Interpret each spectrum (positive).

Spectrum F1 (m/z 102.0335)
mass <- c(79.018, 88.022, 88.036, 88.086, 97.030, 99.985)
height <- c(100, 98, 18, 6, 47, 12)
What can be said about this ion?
Formula: undetermined. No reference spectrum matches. Observed at 5.9 min.

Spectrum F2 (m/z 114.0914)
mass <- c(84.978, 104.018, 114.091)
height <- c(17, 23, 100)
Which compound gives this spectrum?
Tentative composition C6H12NO+. This scan alone may not settle the call. Observed at 5.1 min.

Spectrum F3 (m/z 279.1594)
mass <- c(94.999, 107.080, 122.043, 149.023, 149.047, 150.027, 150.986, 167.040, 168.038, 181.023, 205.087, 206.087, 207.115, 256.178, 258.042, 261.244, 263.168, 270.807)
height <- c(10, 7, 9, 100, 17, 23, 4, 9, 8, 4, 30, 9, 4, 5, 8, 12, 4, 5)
label <- c(NA, NA, NA, "C8H5O3+", NA, NA, NA, NA, NA, NA, "C12H13O3+", NA, NA, NA, NA, NA, NA, NA)
Best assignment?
Likely formula C16H22O4 ([M+H]+, ion C16H23O4+). Class: Benzene and substituted derivatives. This scan alone may not settle the call. Observed at 6.5 min.
Candidates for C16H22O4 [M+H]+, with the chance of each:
  0.41 Dibutyl phthalate, CCCCOC(=O)c1ccccc1C(=O)OCCCC
  0.03 Dibutyl terephthalate, CCCCOC(=O)c1ccc(C(=O)OCCCC)cc1
  0.56 something else

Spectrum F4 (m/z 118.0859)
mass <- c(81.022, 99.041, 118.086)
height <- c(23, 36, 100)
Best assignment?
Tentative composition C5H12NO2+. This scan alone may not settle the call. Observed at 5.5 min.

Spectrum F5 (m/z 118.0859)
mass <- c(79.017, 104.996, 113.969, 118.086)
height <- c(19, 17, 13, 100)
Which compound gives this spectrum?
Tentative composition C5H12NO2+. This scan alone may not settle the call. Observed at 5.3 min.

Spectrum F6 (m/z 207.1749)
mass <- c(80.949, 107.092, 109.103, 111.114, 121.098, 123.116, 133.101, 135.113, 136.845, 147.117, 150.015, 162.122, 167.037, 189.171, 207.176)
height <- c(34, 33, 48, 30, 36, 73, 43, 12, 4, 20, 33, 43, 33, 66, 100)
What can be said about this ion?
Likely formula C14H22O ([M+H]+, ion C14H23O+). Some main peaks are unassigned, so the spectrum may be mixed. Observed at 6.5 min.

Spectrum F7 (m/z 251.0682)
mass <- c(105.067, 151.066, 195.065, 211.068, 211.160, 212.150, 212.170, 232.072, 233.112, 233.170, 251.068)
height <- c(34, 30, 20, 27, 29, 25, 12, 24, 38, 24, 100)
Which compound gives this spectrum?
The ion is C14H12NaO3+. This ion alone may not settle the call. Observed at 5.6 min.

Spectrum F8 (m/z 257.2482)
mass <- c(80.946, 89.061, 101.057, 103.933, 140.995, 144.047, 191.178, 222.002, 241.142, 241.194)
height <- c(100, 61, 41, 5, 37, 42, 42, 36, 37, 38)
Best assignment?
Tentative composition C16H33O2+. Some main peaks are unassigned, so the spectrum may be mixed. Observed at 6.1 min.

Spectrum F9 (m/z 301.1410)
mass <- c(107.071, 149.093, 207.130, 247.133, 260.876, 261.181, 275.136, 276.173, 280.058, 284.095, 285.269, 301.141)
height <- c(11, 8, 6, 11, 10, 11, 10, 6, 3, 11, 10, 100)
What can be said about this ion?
Tentative composition C16H22NaO4+. Observed at 6.5 min.

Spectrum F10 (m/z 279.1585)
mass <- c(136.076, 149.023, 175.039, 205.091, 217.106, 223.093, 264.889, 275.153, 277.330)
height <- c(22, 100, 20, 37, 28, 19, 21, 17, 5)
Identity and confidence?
Tentatively Dibutyl phthalate, CCCCOC(=O)c1ccccc1C(=O)OCCCC or a related isomer (C16H22O4, [M+H]+). Observed at 6.6 min.

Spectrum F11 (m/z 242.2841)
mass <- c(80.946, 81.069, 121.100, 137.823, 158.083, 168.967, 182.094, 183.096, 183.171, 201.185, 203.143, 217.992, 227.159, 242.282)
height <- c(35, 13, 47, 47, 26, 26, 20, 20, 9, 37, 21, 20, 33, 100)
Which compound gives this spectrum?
Tentative composition C16H36N+. Some main peaks are unassigned, so the spectrum may be mixed. Observed at 6.3 min.

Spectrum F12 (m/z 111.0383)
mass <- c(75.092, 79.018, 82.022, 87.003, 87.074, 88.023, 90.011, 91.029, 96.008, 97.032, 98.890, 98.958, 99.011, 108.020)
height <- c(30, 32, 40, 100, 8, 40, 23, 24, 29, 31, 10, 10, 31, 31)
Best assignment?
Formula: undetermined. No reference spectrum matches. Observed at 6.0 min.

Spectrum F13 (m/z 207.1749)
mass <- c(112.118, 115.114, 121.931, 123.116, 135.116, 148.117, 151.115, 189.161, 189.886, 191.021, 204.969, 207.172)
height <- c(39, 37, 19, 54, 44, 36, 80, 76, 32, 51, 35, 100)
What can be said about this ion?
Tentative composition C14H23O+. Observed at 6.4 min.

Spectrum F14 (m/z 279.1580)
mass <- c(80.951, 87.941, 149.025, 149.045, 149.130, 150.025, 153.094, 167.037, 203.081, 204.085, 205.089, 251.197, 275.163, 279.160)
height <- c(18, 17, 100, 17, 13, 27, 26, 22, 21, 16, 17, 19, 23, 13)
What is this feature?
Likely formula C16H22O4 ([M+H]+, ion C16H23O4+). Some main peaks are unassigned, so the spectrum may be mixed. Observed at 6.5 min.

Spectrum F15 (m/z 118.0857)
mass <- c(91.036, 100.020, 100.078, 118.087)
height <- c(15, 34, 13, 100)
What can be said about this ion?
The ion is C5H12NO2+. This scan alone may not settle the call. Observed at 6.3 min.

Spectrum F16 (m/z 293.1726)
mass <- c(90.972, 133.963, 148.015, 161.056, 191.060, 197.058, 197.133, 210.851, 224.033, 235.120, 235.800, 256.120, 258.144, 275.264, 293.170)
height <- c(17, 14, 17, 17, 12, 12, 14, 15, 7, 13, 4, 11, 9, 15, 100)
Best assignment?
Tentative composition C15H26NaO4+. This ion alone may not settle the call. Observed at 6.7 min.

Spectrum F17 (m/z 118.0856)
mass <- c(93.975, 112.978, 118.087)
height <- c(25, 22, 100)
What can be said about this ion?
Tentative composition C5H12NO2+. This scan alone may not settle the call. Observed at 5.4 min.

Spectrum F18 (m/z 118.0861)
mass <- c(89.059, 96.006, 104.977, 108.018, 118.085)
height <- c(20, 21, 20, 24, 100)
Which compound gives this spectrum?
Tentative composition C5H12NO2+. Observed at 6.2 min.

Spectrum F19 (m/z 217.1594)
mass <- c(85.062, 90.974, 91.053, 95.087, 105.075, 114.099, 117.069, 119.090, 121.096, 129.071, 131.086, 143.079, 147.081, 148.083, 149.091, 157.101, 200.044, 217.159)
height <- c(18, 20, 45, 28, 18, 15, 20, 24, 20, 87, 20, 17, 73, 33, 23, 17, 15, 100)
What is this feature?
Likely formula C15H20O ([M+H]+, ion C15H21O+). Observed at 6.8 min.

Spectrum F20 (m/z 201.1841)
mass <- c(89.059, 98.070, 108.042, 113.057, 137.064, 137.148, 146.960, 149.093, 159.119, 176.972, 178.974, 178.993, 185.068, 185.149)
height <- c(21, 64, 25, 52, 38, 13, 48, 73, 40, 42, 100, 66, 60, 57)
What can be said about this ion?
Tentative composition C12H25O2+. This scan alone may not settle the call. Some main peaks are unassigned, so the spectrum may be mixed. Observed at 5.7 min.

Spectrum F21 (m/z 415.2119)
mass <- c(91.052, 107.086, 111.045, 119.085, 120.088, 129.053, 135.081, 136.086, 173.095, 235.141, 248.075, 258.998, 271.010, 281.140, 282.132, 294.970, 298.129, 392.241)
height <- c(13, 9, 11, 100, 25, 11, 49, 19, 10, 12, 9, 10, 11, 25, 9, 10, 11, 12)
label <- c(NA, "C8H11+", "C6H7O2+", "C9H11+", NA, NA, "C9H11O+", NA, "C12H13O+", NA, NA, NA, NA, "C15H21O5+", NA, NA, NA, NA)
What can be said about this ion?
Tentative composition C22H32NaO6+. Observed at 5.4 min.

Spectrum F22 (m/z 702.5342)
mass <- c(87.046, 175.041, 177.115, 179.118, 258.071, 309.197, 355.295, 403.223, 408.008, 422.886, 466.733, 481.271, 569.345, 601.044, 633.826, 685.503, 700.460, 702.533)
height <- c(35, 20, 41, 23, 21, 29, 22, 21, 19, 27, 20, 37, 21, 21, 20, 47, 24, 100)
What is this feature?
Tentative composition C35H76NO12+. The call may need more than this one scan. Some main peaks are unassigned, so the spectrum may be mixed. Observed at 6.7 min.

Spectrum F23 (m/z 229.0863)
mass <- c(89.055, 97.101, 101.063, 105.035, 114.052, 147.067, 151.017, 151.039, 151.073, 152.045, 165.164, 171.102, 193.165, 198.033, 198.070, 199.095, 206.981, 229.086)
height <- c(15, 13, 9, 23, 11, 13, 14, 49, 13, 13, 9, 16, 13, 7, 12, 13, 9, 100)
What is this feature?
Likely formula C14H12O3 ([M+H]+, ion C14H13O3+). Observed at 5.8 min.

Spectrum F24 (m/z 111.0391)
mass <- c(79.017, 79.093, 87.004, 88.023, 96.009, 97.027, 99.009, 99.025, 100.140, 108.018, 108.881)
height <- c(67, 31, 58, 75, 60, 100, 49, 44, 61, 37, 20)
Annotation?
Formula: undetermined. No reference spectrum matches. Observed at 6.0 min.

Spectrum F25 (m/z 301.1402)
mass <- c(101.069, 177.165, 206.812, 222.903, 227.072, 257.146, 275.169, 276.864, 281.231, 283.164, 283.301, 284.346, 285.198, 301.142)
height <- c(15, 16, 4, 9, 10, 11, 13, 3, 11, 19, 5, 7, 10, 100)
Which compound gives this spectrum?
Tentative composition C16H22NaO4+. This ion alone may not settle the call. Observed at 6.5 min.

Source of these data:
Study organism: Homo sapiens
Mass spectrometer: maXis
This injection: material: personal beauty product; method: UPLC-Q-TOF maXis positive mode
Project: Personal Beauty products used during T0 and T7-T9
